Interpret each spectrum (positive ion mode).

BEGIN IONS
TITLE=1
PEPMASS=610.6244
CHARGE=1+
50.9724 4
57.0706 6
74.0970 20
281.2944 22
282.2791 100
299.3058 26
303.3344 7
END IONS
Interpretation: Ranked ion formulas (unconfirmed): C38H80N3O2+ (63% of fragment height). The first would be C38H79N3O2 as [M+H]+. Assuming C38H80N3O2+: fragments: 299.3058 C18H39N2O+, 282.2791 C18H36NO+, 74.0970 C4H12N+, 57.0706 C4H9+. tR 13.9 min.

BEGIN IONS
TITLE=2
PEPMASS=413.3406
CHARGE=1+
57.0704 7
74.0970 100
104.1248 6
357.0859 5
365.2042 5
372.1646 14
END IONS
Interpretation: By mass alone: 74.0970 C4H12N+, 57.0704 C4H9+. tR 13.6 min.

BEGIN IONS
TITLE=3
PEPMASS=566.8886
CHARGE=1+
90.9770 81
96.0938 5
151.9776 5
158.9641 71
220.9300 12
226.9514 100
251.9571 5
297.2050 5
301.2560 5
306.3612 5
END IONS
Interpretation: Likely inorganic or metal-containing ion. (p = 0.80). tR 13.9 min.

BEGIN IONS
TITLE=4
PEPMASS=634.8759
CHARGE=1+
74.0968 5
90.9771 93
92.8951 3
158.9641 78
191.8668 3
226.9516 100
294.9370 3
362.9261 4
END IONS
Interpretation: Likely inorganic or metal-containing ion. (p = 0.80). tR 13.6 min.

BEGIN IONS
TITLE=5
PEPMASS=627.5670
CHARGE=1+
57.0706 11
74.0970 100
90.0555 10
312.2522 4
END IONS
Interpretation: Ranked ion formulas (unconfirmed): C37H75N2O5+ (73% of fragment height). By mass alone: 90.0555 C3H8NO2+, 74.0970 C4H12N+. tR 13.4 min.

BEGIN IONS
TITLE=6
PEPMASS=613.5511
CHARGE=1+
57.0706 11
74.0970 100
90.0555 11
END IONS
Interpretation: Ranked ion formulas (unconfirmed): C36H73N2O5+ (72% of fragment height). Assuming C36H73N2O5+: assigned ions: 90.0555 C3H8NO2+, 74.0970 C4H12N+, 57.0706 C4H9+. tR 13.0 min.

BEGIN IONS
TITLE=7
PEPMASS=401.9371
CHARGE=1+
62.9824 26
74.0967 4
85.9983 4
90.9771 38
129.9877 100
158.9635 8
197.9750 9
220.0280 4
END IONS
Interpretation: Likely inorganic or metal-containing ion. (p = 0.80). tR 13.3 min.

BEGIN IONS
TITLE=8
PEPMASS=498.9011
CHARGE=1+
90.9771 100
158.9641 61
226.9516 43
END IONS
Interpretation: Probably not a sample metabolite as such: salt cluster ion, C7H3O10F6Na6+. (p = 0.96). tR 13.2 min.

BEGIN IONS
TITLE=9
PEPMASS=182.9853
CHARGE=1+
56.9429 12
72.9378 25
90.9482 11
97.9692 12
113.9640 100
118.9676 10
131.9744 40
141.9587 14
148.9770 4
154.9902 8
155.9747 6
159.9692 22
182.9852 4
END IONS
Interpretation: Likely inorganic or metal-containing ion. (p = 0.80). tR 14.0 min.

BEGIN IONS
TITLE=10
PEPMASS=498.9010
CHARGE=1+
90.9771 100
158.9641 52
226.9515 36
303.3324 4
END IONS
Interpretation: Probably not a sample metabolite as such: salt cluster ion, C7H3O10F6Na6+. (p = 0.96). tR 13.7 min.

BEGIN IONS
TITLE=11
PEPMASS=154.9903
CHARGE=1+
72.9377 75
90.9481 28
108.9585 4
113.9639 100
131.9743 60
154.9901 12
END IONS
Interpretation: Likely inorganic or metal-containing ion. (p = 0.80). tR 14.0 min.

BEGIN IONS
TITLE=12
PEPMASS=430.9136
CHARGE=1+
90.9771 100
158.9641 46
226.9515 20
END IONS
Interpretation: Probably not a sample metabolite as such: salt cluster ion, C6H6O12Na7+. (p = 0.84). tR 13.3 min.

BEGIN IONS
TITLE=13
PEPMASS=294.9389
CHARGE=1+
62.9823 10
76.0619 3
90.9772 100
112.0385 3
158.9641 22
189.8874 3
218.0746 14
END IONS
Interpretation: Likely inorganic or metal-containing ion. (p = 0.80). tR 13.1 min.

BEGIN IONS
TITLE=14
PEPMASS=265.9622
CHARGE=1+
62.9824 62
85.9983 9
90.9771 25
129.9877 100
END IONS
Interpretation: Likely inorganic or metal-containing ion. (p = 0.80). tR 13.6 min.

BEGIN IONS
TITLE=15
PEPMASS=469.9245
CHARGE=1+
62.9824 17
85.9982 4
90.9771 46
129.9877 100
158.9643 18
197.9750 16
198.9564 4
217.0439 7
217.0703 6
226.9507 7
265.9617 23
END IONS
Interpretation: Likely inorganic or metal-containing ion. (p = 0.80). tR 13.7 min.

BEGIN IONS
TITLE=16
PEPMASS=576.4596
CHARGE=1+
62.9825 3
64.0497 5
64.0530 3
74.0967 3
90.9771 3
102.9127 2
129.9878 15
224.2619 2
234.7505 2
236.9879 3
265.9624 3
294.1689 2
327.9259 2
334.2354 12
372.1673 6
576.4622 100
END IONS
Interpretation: Ion formula C33H63NNaO5+; adduct and structure open. This ion alone may not settle the call. tR 13.5 min.

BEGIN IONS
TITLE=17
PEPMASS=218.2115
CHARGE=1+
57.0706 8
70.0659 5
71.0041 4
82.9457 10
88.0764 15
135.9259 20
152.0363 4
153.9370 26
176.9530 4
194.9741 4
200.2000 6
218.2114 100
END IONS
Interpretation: Ion formula C12H28NO2+; adduct and structure open. tR 14.0 min.

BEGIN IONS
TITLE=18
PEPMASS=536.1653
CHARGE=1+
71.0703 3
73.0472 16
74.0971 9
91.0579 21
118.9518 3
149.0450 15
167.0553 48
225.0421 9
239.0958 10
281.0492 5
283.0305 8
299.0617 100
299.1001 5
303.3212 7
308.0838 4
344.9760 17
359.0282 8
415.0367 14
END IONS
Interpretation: Likely siloxane background ion. (p = 0.95). tR 13.1 min.

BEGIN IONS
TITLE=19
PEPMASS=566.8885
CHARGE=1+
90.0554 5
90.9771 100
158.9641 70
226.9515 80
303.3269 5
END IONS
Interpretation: Likely inorganic or metal-containing ion. (p = 0.80). tR 13.5 min.

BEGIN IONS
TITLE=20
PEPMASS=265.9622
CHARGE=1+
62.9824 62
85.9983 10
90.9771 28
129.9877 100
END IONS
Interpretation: Likely inorganic or metal-containing ion. (p = 0.80). tR 13.2 min.

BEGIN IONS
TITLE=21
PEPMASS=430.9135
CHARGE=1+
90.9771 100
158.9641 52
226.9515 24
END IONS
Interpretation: Probably not a sample metabolite as such: salt cluster ion, C6H6O12Na7+. (p = 0.84). tR 13.7 min.

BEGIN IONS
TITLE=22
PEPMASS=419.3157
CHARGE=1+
57.0706 50 C4H9+
66.9779 6
71.0861 100 C5H11+
85.1017 56 C6H13+
149.0233 100 C8H5O3+
373.1353 17
391.1436 31
END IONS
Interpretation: Likely formula C26H42O4 ([M+H]+, ion C26H43O4+). (p = 0.96). tR 14.0 min.
Structure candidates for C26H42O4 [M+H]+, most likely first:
- Diisononyl phthalate, CC(C)CCCCCCOC(=O)c1ccccc1C(=O)OCCCCCCC(C)C, p=30%
- Bis(3,5,5-trimethylhexyl) phthalate, CC(CCOC(=O)c1ccccc1C(=O)OCCC(C)CC(C)(C)C)CC(C)(C)C, p=5%
- bis(2,4-dimethylheptyl) benzene-1,2-dicarboxylate, CCCC(C)CC(C)COC(=O)c1ccccc1C(=O)OCC(C)CC(C)CCC, p=3%
- other, p=62%

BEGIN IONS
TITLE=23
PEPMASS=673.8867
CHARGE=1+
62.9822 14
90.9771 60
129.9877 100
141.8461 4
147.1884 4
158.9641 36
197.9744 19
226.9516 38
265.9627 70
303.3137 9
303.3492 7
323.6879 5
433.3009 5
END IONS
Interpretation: Likely inorganic or metal-containing ion. (p = 0.80). tR 13.7 min.

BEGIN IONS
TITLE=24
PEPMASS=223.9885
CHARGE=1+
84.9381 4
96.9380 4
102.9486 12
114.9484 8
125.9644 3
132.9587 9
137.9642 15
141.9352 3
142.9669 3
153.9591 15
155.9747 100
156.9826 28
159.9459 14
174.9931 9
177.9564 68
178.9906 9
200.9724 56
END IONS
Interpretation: Likely inorganic or metal-containing ion. (p = 0.80). tR 14.0 min.

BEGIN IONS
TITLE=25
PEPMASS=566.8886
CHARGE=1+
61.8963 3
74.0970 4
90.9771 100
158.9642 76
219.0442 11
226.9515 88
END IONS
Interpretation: Likely inorganic or metal-containing ion. (p = 0.80). tR 13.1 min.

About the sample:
Source given for the study: environmental samples
Acquired on: Q Exactive HF
Study design: Non-targeted LC-MS/MS of dissolved organic matter from kelp forest seawater (solid phase extracts) and of algal extracts from two sites. Water was sampled at benthos and mid-water positions along a series of numbered positions.
Preparation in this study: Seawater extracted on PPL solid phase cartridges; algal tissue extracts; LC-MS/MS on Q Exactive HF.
This injection: setting: kelp forest site 1; material: seawater dissolved organic matter; water position: Mid_water; extract: PPL solid phase extraction
Data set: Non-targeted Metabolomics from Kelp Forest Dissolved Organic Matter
